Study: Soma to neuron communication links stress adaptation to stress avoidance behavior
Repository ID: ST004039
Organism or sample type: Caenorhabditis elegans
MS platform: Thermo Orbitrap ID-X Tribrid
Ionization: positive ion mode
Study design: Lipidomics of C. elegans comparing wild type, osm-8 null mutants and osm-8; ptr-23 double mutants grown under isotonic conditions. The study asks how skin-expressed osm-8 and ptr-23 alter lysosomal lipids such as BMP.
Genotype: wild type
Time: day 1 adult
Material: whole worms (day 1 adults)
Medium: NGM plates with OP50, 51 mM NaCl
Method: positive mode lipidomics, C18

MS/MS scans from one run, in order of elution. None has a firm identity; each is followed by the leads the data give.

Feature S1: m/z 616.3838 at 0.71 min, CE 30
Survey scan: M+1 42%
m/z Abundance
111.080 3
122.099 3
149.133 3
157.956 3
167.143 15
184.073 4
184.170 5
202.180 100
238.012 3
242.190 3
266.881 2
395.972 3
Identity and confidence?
Candidate ion formulas, none certain: C35H54NO8+ (67% of fragment height). Under C35H54NO8+: main product ions: 202.180 C11H24NO2+, 184.170 C11H22NO+, 167.143 C11H19O+. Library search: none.

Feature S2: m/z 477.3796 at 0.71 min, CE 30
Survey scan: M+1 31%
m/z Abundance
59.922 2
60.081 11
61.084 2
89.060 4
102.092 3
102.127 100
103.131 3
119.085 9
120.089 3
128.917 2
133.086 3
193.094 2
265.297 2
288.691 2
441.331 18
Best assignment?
Candidate ion formulas, none certain: C27H49N4O3+ (63% of fragment height). The first would be C27H48N4O3 as [M+H]+. Under C27H49N4O3+: fragments: 119.085 C9H11+, 102.127 C6H16N+, 60.081 C3H10N+. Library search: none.

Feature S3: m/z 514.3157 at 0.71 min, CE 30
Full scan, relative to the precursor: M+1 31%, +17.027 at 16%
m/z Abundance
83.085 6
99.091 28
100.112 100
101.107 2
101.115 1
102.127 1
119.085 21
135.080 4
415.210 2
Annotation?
Tentative composition C30H44NO6+. This scan alone may not settle the call.
Fragment ions: m/z 83.085 C6H11+ | m/z 100.112 C6H14N+ | m/z 119.085 C9H11+ | m/z 135.080 C9H11O+

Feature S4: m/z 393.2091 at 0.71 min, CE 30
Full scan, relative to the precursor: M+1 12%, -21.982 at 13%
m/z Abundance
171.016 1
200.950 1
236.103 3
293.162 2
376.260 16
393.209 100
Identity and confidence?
The ion is C16H34NaO9+. This ion alone may not settle the call.

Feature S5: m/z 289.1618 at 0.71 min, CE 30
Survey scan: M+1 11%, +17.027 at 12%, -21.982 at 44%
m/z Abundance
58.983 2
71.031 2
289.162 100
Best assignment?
The ion is C12H26NaO6+. This ion alone may not settle the call.

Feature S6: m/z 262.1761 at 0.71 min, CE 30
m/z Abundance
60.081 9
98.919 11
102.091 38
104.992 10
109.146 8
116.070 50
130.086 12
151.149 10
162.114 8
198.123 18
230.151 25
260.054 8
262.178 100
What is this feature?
Small ions: 130.086 C6H12NO2+, 116.070 C5H10NO2+, 102.091 C5H12NO+, 60.081 C3H10N+. No formula scored well. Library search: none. The spectrum may be mixed.

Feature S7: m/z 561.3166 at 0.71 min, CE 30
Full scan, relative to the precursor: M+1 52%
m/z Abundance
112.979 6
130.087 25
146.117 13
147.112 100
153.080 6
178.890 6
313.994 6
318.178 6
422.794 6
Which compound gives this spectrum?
Small ions: 147.112 C6H15N2O2+, 146.117 C7H16NO2+. Candidate ion formulas, none certain: C30H45N2O8+ (48% of fragment height). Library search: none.

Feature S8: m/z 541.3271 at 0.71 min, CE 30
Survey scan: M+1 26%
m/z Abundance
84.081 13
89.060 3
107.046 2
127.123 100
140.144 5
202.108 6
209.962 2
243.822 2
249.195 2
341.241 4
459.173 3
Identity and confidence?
Small ions: 140.144 C9H18N+, 127.123 C7H15N2+, 84.081 C5H10N+. No formula scored well. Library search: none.

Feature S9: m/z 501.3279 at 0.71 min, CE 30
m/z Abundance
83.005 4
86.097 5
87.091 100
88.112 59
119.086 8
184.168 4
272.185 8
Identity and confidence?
Small ions: 119.086 C9H11+, 88.112 C5H14N+, 87.091 C4H11N2+. Candidate ion formulas, none certain: C24H45N4O7+ (93% of fragment height). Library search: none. The spectrum may be mixed.

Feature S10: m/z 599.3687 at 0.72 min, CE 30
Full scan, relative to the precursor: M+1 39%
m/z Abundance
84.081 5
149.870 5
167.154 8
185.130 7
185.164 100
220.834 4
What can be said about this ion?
Small ions: 167.154 C10H19N2+, 84.081 C5H10N+. Candidate ion formulas, none certain: C34H51N2O7+ (69% of fragment height). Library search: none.

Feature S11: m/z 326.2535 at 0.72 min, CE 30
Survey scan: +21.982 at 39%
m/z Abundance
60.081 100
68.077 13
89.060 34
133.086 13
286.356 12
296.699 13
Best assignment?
Small ions: 89.060 C4H9O2+, 60.081 C3H10N+. Often a marker: 89.060 (polyethylene glycol unit); isomers are possible. No formula scored well. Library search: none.

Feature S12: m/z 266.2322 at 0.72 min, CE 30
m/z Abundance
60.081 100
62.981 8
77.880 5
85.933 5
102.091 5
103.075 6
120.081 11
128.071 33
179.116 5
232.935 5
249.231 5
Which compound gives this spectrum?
Small ions: 60.081 C3H10N+. No formula scored well. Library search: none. The spectrum may be mixed.

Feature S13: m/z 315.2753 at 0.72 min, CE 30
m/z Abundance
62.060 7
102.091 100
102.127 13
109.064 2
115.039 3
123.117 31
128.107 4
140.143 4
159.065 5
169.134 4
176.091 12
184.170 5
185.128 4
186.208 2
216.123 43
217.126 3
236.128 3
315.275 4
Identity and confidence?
Small ions: 123.117 C9H15+, 102.127 C6H16N+, 102.091 C5H12NO+, 62.060 C2H8NO+. No formula scored well. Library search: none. The spectrum may be mixed.

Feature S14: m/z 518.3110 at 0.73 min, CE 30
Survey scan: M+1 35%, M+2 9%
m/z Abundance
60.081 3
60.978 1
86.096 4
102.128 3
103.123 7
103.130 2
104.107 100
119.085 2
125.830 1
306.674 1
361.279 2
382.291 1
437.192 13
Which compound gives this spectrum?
Small ions: 104.107 C5H14NO+, 103.123 C5H15N2+. Often a marker: 104.107 (choline); isomers are possible. No formula scored well. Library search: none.

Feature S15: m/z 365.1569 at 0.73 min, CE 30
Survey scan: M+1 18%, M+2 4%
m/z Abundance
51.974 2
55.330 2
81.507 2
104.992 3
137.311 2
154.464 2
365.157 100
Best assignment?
Tentative composition C14H30KO8+. This ion alone may not settle the call.

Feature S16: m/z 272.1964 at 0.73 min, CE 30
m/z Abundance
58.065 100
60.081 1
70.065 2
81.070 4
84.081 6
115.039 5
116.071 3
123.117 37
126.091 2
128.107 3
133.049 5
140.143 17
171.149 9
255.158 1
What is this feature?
Candidate ion formulas, none certain: C13H26N3O3+ (92% of fragment height). The first would be C13H25N3O3 as [M+H]+. Under C13H26N3O3+: assigned ions: 171.149 C9H19N2O+, 140.143 C9H18N+, 123.117 C9H15+, 115.039 C5H7O3+, 84.081 C5H10N+, 58.065 C3H8N+. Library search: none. The spectrum may be mixed.

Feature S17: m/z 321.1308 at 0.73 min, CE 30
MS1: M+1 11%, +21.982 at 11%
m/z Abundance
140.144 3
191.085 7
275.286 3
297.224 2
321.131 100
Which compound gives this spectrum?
The ion is C12H26KO7+. This ion alone may not settle the call.

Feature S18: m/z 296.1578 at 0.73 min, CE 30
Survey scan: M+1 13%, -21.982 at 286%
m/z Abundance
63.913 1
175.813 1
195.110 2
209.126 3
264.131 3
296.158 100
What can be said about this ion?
Tentative composition C12H23N3NaO4+.
Fragment ions: m/z 195.110 C8H16N2NaO2+ | m/z 209.126 C9H18N2NaO2+ (loss of C3H5NO2) | m/z 264.131 C11H19N3NaO3+ (loss of CH4O) | m/z 296.158 C12H23N3NaO4+ (precursor)

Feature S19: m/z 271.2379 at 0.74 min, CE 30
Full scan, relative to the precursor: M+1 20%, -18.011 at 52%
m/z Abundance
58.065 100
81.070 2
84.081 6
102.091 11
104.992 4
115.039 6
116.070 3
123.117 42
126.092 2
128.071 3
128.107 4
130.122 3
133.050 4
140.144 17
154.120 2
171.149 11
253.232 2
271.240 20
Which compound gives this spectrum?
C15H31N2O2+; most likely C15H30N2O2 as [M+H]+. No structure assigned.
Fragment ions: m/z 58.065 C3H8N+ | m/z 84.081 C5H10N+ | m/z 102.091 C5H12NO+ | m/z 123.117 C9H15+ | m/z 140.144 C9H18N+ | m/z 171.149 C9H19N2O+ | m/z 271.240 C15H31N2O2+ (precursor)

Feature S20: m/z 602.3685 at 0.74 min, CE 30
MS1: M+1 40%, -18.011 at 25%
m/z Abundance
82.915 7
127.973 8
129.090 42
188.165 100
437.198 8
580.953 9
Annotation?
Tentative composition C34H52NO8+.
Fragment ions: m/z 129.090 C7H13O2+ | m/z 188.165 C10H22NO2+

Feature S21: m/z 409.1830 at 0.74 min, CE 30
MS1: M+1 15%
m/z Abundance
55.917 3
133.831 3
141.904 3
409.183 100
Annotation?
The ion is C16H34KO9+. This ion alone may not settle the call.

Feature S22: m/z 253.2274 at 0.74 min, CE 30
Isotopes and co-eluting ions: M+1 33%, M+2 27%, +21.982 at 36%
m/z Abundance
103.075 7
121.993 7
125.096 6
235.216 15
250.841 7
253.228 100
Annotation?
The ion is C15H29N2O+. This scan alone may not settle the call.

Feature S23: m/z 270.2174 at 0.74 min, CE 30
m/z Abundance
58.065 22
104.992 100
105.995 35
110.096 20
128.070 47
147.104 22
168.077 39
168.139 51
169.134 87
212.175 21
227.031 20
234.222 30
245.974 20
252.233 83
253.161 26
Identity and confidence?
Small ions: 110.096 C7H12N+, 58.065 C3H8N+. No formula scored well. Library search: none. The spectrum may be mixed.

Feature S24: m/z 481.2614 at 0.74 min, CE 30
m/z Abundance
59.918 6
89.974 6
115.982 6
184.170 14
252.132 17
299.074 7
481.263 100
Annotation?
Tentative composition C20H42NaO11+. This ion alone may not settle the call.

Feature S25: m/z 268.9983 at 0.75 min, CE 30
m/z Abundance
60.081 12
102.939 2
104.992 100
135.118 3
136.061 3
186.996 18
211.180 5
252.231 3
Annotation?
Reads as salt cluster ion (C6H9O6Na4+). The spectrum may be mixed.
